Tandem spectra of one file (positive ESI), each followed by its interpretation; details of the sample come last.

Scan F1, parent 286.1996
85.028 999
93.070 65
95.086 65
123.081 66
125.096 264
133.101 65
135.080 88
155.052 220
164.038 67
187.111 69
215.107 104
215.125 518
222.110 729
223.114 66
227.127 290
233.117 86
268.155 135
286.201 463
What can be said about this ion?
Neutral losses: C3H9N to 227.127. Small ions: 123.081 C8H11O+, 95.086 C7H11+, 93.070 C7H9+, 85.028 C4H5O2+. tR 2.4 min.

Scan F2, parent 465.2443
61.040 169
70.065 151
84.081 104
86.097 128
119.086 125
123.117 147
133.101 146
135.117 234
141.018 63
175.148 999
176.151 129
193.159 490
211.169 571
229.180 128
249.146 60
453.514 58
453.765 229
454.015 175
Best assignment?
Small ions: 141.018 C6H5O4+, 135.117 C10H15+, 133.101 C10H13+, 123.117 C9H15+, 119.086 C9H11+, 86.097 C5H12N+, 84.081 C5H10N+, 70.065 C4H8N+. Often a marker: 70.065 (proline immonium); isomers are possible. Formula candidates: C20H37N2O10+ 0.50. tR 2.5 min.

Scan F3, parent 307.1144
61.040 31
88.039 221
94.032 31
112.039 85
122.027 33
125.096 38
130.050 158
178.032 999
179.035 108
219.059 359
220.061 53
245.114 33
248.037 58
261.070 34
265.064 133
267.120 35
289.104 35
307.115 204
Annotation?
Small ions: 130.050 C5H8NO3+, 112.039 C5H6NO2+, 88.039 C3H6NO2+. tR 2.3 min.

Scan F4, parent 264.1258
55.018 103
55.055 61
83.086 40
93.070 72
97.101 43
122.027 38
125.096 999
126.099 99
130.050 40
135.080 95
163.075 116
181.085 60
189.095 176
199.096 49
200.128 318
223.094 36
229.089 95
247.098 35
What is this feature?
Best ion formula, uncertain: C11H22NO4S+. A better scan would help confirm this. tR 2.3 min.
Peak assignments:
- 229.089 C11H17O3S+ loss of H2O + NH3
- 200.128 C10H18NO3+ loss of CH4OS
- 199.096 C10H15O4+ loss of CH7NS
- 189.095 C9H17O2S+ loss of C2H5NO2
- 181.085 C10H13O3+ loss of CH9NOS
- 163.075 C10H11O2+
- 135.080 C9H11O+
- 125.096 C8H13O+
- 97.101 C7H13+
- 93.070 C7H9+
- 55.055 C4H7+
- 55.018 C3H3O+

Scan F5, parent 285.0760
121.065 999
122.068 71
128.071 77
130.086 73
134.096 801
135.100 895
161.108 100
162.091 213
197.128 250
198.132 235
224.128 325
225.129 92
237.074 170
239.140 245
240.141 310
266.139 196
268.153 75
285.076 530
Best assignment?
Neutral losses: CH4S to 237.074. Small ions: 134.096 C9H12N+, 130.086 C6H12NO2+, 128.071 C6H10NO2+, 121.065 C8H9O+. tR 2.5 min.

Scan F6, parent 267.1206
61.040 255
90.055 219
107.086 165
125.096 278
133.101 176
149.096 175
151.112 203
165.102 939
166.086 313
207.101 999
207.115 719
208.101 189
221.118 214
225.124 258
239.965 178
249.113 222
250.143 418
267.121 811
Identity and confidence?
Best ion formula, uncertain: C12H20NaO5+. This spectrum alone may not be enough to confirm it. Some main peaks are unassigned, so the spectrum may be mixed. tR 2.3 min.

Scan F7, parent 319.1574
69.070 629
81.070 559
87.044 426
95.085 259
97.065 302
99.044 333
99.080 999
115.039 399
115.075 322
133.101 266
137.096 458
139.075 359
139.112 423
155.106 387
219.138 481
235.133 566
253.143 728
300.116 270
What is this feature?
Formula candidates: C15H27O5S+ 0.75. Top candidate: [M+H]+ of C15H26O5S. If C15H27O5S+: fragment formulas: 253.143 C14H21O4+, 235.133 C14H19O3+, 219.138 C14H19O2+, 155.106 C9H15O2+, 139.112 C9H15O+, 139.075 C8H11O2+, 137.096 C9H13O+, 133.101 C10H13+, 115.075 C6H11O2+, 115.039 C5H7O3+, 99.080 C6H11O+, 99.044 C5H7O2+, 97.065 C6H9O+, 95.085 C7H11+, 87.044 C4H7O2+, 81.070 C6H9+, 69.070 C5H9+. tR 2.4 min.

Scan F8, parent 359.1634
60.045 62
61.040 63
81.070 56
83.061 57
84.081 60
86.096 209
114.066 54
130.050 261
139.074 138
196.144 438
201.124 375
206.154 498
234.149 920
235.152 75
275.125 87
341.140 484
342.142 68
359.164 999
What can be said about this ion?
Best ion formula, uncertain: C16H27N2O5S+. tR 2.4 min.
Peak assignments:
- 359.164 C16H27N2O5S+ (precursor)
- 234.149 C14H20NO2+
- 206.154 C13H20NO+
- 201.124 C9H17N2O3+
- 130.050 C5H8NO3+
- 86.096 C5H12N+
- 84.081 C5H10N+
- 83.061 C4H7N2+
- 81.070 C6H9+
- 60.045 C2H6NO+

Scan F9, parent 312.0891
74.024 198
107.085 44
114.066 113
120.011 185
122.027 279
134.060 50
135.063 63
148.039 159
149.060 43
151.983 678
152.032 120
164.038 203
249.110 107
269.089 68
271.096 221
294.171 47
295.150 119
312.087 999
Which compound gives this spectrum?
Ion C12H19NNaO5S+, likely [M+Na]+ of C12H19NO5S; structure open. Another ion of the same compound would help confirm this. tR 2.3 min.
Peak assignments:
- 312.087 C12H19NNaO5S+ (precursor)
- 249.110 C12H18NaO4+ loss of HNOS
- 164.038 C5H10NO3S+
- 152.032 C5H7NNaO3+
- 149.060 C9H9O2+
- 148.039 C8H6NO2+
- 134.060 C8H8NO+
- 122.027 C3H8NO2S+
- 120.011 C3H6NO2S+
- 107.085 C8H11+
- 74.024 C2H4NO2+

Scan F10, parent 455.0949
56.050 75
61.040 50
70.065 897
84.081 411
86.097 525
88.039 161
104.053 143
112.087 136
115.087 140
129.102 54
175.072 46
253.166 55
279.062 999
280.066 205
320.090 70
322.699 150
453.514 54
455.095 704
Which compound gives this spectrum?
Neutral losses: C6H8O6 to 279.062. Small ions: 115.087 C5H11N2O+, 112.087 C5H10N3+, 88.039 C3H6NO2+, 86.097 C5H12N+, 84.081 C5H10N+, 70.065 C4H8N+, 56.050 C3H6N+. Often a marker: 86.097 (leucine or isoleucine immonium), 84.081 (lysine or pipecolate immonium), 70.065 (proline immonium); isomers are possible. tR 2.5 min.

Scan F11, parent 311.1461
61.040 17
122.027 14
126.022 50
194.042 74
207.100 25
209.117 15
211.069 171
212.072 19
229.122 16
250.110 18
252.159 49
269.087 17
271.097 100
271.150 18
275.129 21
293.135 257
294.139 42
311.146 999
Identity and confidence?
Ion C14H24NaO6+, likely [M+Na]+ of C14H24O6; structure open. tR 2.4 min.

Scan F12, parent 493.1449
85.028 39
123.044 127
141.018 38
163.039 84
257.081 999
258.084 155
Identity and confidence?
Formula candidates: C22H25N2O11+ 0.81. Top candidate: [M+H]+ of C22H24N2O11. If C22H25N2O11+: peaks explained: 257.081 C15H13O4+, 163.039 C9H7O3+, 123.044 C7H7O2+. tR 2.5 min.

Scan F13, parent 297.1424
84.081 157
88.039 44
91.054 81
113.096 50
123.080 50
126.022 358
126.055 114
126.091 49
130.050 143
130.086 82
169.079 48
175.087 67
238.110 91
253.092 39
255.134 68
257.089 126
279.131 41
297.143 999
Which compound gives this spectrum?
Neutral losses: H2O to 279.131. Small ions: 130.086 C6H12NO2+, 130.050 C5H8NO3+, 126.091 C7H12NO+, 126.055 C6H8NO2+, 123.080 C8H11O+, 113.096 C7H13O+, 91.054 C7H7+, 88.039 C3H6NO2+, 84.081 C5H10N+. Often a marker: 91.054 (benzyl or tropylium), 84.081 (lysine or pipecolate immonium); isomers are possible. tR 2.3 min.

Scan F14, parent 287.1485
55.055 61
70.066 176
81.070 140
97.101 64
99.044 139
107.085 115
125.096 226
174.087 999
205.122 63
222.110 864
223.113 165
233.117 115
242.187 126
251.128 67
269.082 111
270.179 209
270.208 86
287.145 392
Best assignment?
Neutral losses: 3 H2O to 233.117, C6H10O5 to 125.096, C6H12O6 to 107.085. Small ions: 125.096 C8H13O+, 107.085 C8H11+, 99.044 C5H7O2+, 97.101 C7H13+, 81.070 C6H9+, 70.066 C4H8N+, 55.055 C4H7+. Often a marker: 70.066 (proline immonium); isomers are possible. tR 2.3 min.

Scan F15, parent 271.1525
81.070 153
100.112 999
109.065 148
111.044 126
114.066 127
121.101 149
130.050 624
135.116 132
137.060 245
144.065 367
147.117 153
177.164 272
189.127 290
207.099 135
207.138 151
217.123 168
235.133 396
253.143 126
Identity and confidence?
Small ions: 147.117 C11H15+, 135.116 C10H15+, 121.101 C9H13+, 114.066 C4H8N3O+, 111.044 C6H7O2+, 109.065 C7H9O+, 100.112 C6H14N+, 81.070 C6H9+. tR 2.4 min.

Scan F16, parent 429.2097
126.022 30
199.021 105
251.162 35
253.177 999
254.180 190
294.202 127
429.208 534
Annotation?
Ion C19H34NaO9+, likely [M+Na]+ of C19H34O9; structure open. Another ion of the same compound would help confirm this. tR 2.4 min.
Peak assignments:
- 429.208 C19H34NaO9+ (precursor)
- 253.177 C13H26NaO3+
- 199.021 C6H8NaO6+

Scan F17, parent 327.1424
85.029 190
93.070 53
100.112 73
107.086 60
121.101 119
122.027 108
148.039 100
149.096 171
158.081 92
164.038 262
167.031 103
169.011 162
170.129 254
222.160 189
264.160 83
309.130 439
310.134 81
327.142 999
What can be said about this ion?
Small ions: 170.129 C8H16N3O+, 158.081 C7H12NO3+, 149.096 C10H13O+, 121.101 C9H13+, 107.086 C8H11+, 100.112 C6H14N+, 93.070 C7H9+, 85.029 C4H5O2+. Formula candidates: C12H19N6O5+ 0.35. tR 2.3 min.

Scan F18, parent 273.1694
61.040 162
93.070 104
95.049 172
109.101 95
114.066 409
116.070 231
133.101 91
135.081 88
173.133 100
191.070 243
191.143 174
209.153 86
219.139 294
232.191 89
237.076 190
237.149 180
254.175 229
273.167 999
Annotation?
Neutral losses: 2 H2O to 237.149, 3 H2O to 219.139, CH2O2 + H2O to 209.153. Small ions: 114.066 C4H8N3O+, 109.101 C8H13+, 95.049 C6H7O+, 93.070 C7H9+. tR 2.3 min.

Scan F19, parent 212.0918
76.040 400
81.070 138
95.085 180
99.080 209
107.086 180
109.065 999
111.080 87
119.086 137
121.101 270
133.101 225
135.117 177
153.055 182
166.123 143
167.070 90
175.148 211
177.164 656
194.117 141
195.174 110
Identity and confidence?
Ion C10H14NO4+, likely [M+H]+ of C10H13NO4; structure open. Likely class: Carboxylic acids and derivatives. tR 2.4 min.
Peak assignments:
- 167.070 C9H11O3+ loss of CH3NO
- 153.055 C8H9O3+ loss of C2H5NO
- 121.101 C9H13+ loss of CHNO4
- 119.086 C9H11+ loss of CH3NO4
- 111.080 C7H11O+
- 109.065 C7H9O+
- 107.086 C8H11+
- 99.080 C6H11O+
- 95.085 C7H11+
- 81.070 C6H9+
- 76.040 C2H6NO2+

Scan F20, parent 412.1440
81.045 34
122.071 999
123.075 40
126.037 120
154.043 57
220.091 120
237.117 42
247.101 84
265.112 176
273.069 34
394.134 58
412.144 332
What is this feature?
Formula candidates: C20H22N5O3S+ 0.72. Top candidate: [M+H]+ of C20H21N5O3S. If C20H22N5O3S+: fragments: 394.134 C20H20N5O2S+, 265.112 C12H17N4OS+, 247.101 C12H15N4S+, 237.117 C11H17N4S+, 220.091 C11H14N3S+, 154.043 C6H8N3S+, 126.037 C6H8NS+, 122.071 C6H8N3+. tR 2.4 min.

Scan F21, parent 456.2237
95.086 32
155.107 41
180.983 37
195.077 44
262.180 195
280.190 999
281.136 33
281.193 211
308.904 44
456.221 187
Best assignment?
Best ion formula, uncertain: C22H34NO9+. tR 2.4 min.
Peak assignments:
- 456.221 C22H34NO9+ (precursor)
- 280.190 C16H26NO3+
- 262.180 C16H24NO2+
- 155.107 C9H15O2+

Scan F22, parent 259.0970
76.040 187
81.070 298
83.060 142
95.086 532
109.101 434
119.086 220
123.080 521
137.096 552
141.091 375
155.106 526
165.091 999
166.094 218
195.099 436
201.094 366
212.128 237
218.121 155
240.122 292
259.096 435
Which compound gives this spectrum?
Small ions: 137.096 C9H13O+, 123.080 C8H11O+, 119.086 C9H11+, 95.086 C7H11+, 83.060 C4H7N2+, 81.070 C6H9+, 76.040 C2H6NO2+. tR 2.4 min.

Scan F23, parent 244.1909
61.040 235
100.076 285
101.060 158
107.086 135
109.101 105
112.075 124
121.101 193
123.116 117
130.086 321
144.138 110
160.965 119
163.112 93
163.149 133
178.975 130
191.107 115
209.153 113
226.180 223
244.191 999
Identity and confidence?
Ion C13H26NO3+, likely [M+H]+ of C13H25NO3; structure open. tR 2.4 min.
Peak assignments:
- 244.191 C13H26NO3+ (precursor)
- 226.180 C13H24NO2+ loss of H2O
- 209.153 C13H21O2+ loss of H2O + NH3
- 163.149 C12H19+ loss of CH7NO3
- 163.112 C11H15O+ loss of C2H11NO2
- 144.138 C8H18NO+
- 130.086 C6H12NO2+
- 123.116 C9H15+
- 121.101 C9H13+
- 112.075 C6H10NO+
- 109.101 C8H13+
- 107.086 C8H11+
- 101.060 C5H9O2+
- 100.076 C5H10NO+

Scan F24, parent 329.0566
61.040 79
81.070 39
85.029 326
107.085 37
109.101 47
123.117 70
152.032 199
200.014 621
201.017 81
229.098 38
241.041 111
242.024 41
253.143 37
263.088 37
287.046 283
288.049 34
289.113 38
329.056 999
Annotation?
Ion C14H14N2NaO4S+, likely [M+Na]+ of C14H14N2O4S; structure open. Likely class: Carboxylic acids and derivatives. Another ion of the same compound would help confirm this. tR 2.3 min.
Peak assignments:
- 329.056 C14H14N2NaO4S+ (precursor)
- 287.046 C12H12N2NaO3S+ loss of C2H2O
- 242.024 C11H9NNaO2S+ loss of C3H5NO2
- 241.041 C11H10N2NaOS+ loss of C3H4O3
- 200.014 C9H7NNaOS+
- 152.032 C5H7NNaO3+
- 107.085 C8H11+
- 85.029 C4H5O2+
- 81.070 C6H9+

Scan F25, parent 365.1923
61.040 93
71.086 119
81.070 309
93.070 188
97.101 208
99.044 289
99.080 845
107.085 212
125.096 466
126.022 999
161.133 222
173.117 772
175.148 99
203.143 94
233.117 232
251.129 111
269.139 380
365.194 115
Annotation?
Small ions: 173.117 C9H17O3+, 161.133 C12H17+, 125.096 C8H13O+, 107.085 C8H11+, 99.080 C6H11O+, 99.044 C5H7O2+, 97.101 C7H13+, 93.070 C7H9+, 81.070 C6H9+, 71.086 C5H11+. tR 2.3 min.

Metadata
Sample origin: Rattus norvegicus
Mass spectrometer: Q Exactive
Preparation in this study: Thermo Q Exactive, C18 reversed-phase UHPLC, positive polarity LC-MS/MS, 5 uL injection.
Sample: method: C18 RP-UHPLC, Q Exactive, positive mode; material: urine
Keywords: Urine, Plasma, metabolomics
Accession: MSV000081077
